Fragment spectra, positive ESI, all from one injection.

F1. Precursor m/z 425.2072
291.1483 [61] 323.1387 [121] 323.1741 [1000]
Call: Likely formula C24H28N2O5 ([M+H]+, ion C24H29N2O5+). (p = 0.74). RT 5.8 min.
Assigned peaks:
- 323.1741 C20H23N2O2+
- 323.1387 C19H19N2O3+
- 291.1483 C19H19N2O+

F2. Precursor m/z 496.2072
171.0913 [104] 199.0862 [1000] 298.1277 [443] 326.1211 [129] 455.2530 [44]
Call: Likely formula C26H29N3O7 ([M+H]+, ion C26H30N3O7+). Class: Carboxylic acids and derivatives. This scan alone may not settle the call. (p = 0.88). RT 5.6 min.
Assigned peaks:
- 298.1277 C14H20NO6+
- 199.0862 C12H11N2O+
- 171.0913 C11H11N2+
Structure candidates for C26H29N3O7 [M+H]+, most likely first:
- 0.10 COc1cc(C=CCNC(CCC(=O)NC(Cc2c[nH]c3ccccc23)C(=O)O)C(=O)O)ccc1O (in silico)
- 0.90 not listed

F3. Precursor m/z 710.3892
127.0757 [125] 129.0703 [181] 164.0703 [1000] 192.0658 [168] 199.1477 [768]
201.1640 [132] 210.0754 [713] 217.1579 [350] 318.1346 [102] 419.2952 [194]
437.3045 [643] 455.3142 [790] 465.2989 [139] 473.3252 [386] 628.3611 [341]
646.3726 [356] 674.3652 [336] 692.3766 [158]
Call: Neutral losses: CH2O2 + H2O to 646.3726. Small ions: 127.0757 C7H11O2+. RT 5.6 min.

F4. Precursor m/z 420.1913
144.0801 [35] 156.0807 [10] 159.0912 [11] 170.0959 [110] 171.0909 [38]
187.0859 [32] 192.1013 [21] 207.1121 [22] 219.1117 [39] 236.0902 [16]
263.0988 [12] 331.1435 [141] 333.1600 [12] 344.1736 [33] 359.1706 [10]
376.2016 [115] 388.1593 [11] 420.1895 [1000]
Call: Best ion formula, uncertain: C24H26N3O4+. (p = 0.64). RT 5.6 min.
Assigned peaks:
- 420.1895 precursor
- 376.2016 C23H26N3O2+ loss of CO2
- 333.1600 C21H21N2O2+ loss of C3H5NO2
- 331.1435 C21H19N2O2+ loss of C3H7NO2
- 219.1117 C12H15N2O2+
- 207.1121 C11H15N2O2+
- 192.1013 C11H14NO2+
- 187.0859 C11H11N2O+
- 171.0909 C11H11N2+
- 170.0959 C12H12N+
- 159.0912 C10H11N2+
- 156.0807 C11H10N+
- 144.0801 C10H10N+

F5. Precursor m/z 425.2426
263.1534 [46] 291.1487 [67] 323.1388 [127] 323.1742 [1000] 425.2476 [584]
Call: Formula candidates: C25H33N2O4+ 0.82. The first would be C25H32N2O4 as [M+H]+. If C25H33N2O4+: fragment formulas: 323.1742 C20H23N2O2+, 323.1388 C19H19N2O3+, 291.1487 C19H19N2O+, 263.1534 C18H19N2+. RT 5.8 min.

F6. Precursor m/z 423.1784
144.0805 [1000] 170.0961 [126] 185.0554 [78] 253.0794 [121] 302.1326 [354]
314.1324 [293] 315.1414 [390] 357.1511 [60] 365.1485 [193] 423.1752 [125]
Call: Small ions: 170.0961 C12H12N+, 144.0805 C10H10N+. RT 6.0 min.

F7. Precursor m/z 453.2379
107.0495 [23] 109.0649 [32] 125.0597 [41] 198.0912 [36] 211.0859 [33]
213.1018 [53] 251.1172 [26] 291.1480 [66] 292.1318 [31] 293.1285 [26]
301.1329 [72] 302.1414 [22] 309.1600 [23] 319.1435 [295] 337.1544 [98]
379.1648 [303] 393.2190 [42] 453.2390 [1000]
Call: Likely formula C26H32N2O5 ([M+H]+, ion C26H33N2O5+). (p = 0.84). RT 5.9 min.
Assigned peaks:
- 453.2390 precursor
- 379.1648 C22H23N2O4+ loss of C4H10O
- 337.1544 C20H21N2O3+
- 319.1435 C20H19N2O2+
- 309.1600 C19H21N2O2+
- 293.1285 C18H17N2O2+
- 291.1480 C19H19N2O+
- 251.1172 C16H15N2O+
- 213.1018 C13H13N2O+
- 211.0859 C13H11N2O+
- 198.0912 C13H12NO+
- 125.0597 C7H9O2+
- 109.0649 C7H9O+
- 107.0495 C7H7O+

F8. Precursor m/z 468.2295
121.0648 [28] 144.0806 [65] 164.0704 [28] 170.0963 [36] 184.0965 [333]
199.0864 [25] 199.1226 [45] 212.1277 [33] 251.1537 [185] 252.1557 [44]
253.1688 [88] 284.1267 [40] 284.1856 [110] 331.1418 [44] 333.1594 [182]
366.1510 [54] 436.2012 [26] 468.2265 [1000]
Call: Small ions: 170.0963 C12H12N+, 144.0806 C10H10N+, 121.0648 C8H9O+. RT 6.0 min.

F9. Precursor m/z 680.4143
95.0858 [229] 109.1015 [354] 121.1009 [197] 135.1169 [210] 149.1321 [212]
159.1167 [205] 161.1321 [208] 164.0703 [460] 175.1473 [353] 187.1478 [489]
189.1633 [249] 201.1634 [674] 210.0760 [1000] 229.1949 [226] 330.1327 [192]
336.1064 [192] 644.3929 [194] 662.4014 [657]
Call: Best ion formula, uncertain: C40H58NO8+. (p = 0.56). RT 5.9 min.
Assigned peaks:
- 644.3929 C40H54NO6+ loss of 2 H2O
- 336.1064 C16H18NO7+
- 330.1327 C18H20NO5+
- 229.1949 C17H25+
- 210.0760 C10H12NO4+
- 201.1634 C15H21+
- 189.1633 C14H21+
- 187.1478 C14H19+
- 175.1473 C13H19+
- 164.0703 C9H10NO2+
- 161.1321 C12H17+
- 159.1167 C12H15+
- 149.1321 C11H17+
- 135.1169 C10H15+
- 121.1009 C9H13+
- 109.1015 C8H13+
- 95.0858 C7H11+

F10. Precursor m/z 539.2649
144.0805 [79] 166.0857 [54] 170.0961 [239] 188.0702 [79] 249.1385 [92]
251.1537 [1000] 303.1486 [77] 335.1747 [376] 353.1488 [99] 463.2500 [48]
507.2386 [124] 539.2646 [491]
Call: Likely formula C32H34N4O4 ([M+H]+, ion C32H35N4O4+). (p = 0.80). RT 5.9 min.
Assigned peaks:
- 539.2646 precursor
- 507.2386 C31H31N4O3+ loss of CH4O
- 353.1488 C20H21N2O4+
- 335.1747 C21H23N2O2+
- 303.1486 C20H19N2O+
- 251.1537 C17H19N2+
- 249.1385 C17H17N2+
- 188.0702 C11H10NO2+
- 170.0961 C12H12N+
- 166.0857 C9H12NO2+
- 144.0805 C10H10N+
Structure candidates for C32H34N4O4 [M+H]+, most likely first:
- 0.15 CC=C1CN2CCc3c([nH]c4ccccc34)C2CC1C(C(=O)OC)C1NC(C(=O)O)Cc2c1[nH]c1ccccc21 (in silico)
- 0.85 not listed

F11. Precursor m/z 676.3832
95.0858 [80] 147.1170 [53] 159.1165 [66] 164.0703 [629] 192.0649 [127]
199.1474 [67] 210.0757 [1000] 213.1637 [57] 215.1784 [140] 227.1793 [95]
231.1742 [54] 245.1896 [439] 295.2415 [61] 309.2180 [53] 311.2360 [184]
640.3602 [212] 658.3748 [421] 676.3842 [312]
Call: Best ion formula, uncertain: C40H54NO8+. (p = 0.66). RT 5.9 min.
Assigned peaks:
- 676.3842 precursor
- 658.3748 C40H52NO7+ loss of H2O
- 311.2360 C22H31O+
- 295.2415 C22H31+
- 245.1896 C17H25O+
- 231.1742 C16H23O+
- 227.1793 C17H23+
- 215.1784 C16H23+
- 213.1637 C16H21+
- 210.0757 C10H12NO4+
- 199.1474 C15H19+
- 192.0649 C10H10NO3+
- 164.0703 C9H10NO2+
- 159.1165 C12H15+
- 147.1170 C11H15+
- 95.0858 C7H11+

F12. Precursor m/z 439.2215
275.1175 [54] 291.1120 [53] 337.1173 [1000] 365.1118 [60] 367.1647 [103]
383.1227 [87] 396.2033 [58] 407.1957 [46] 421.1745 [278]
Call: Formula candidates: C21H37NaO6P+ 0.12; C25H31N2O5+ 0.10. RT 5.7 min.

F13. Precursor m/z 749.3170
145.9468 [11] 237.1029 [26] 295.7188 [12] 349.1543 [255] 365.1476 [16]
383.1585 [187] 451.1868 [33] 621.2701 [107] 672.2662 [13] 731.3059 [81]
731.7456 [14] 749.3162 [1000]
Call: Best ion formula, uncertain: C42H45N4O9+. (p = 0.68). RT 5.9 min.
Assigned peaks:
- 749.3162 precursor
- 731.3059 C42H43N4O8+ loss of H2O
- 621.2701 C36H37N4O6+
- 451.1868 C25H27N2O6+
- 383.1585 C21H23N2O5+
- 349.1543 C21H21N2O3+
- 237.1029 C15H13N2O+

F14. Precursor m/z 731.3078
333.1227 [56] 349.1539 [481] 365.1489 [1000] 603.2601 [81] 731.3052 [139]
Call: Best ion formula, uncertain: C42H43N4O8+. (p = 0.61). RT 5.8 min.
Assigned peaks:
- 731.3052 precursor
- 603.2601 C36H35N4O5+
- 365.1489 C21H21N2O4+
- 349.1539 C21H21N2O3+
- 333.1227 C20H17N2O3+

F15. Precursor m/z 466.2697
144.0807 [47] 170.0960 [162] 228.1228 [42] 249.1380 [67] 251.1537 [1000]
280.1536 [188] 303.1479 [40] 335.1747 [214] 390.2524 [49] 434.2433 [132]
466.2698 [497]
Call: Likely formula C27H35N3O4 ([M+H]+, ion C27H36N3O4+). (p = 0.86). RT 6.0 min.
Assigned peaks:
- 466.2698 precursor
- 434.2433 C26H32N3O3+ loss of CH4O
- 390.2524 C25H32N3O+ loss of C2H4O3
- 335.1747 C21H23N2O2+
- 303.1479 C20H19N2O+
- 280.1536 C15H22NO4+
- 251.1537 C17H19N2+
- 249.1380 C17H17N2+
- 228.1228 C11H18NO4+
- 170.0960 C12H12N+
- 144.0807 C10H10N+

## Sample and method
Organism: Phyla scaberrima
Acquired on: Orbitrap Fusion
Setting: botanical garden, adult live plants
Material: stem
Project: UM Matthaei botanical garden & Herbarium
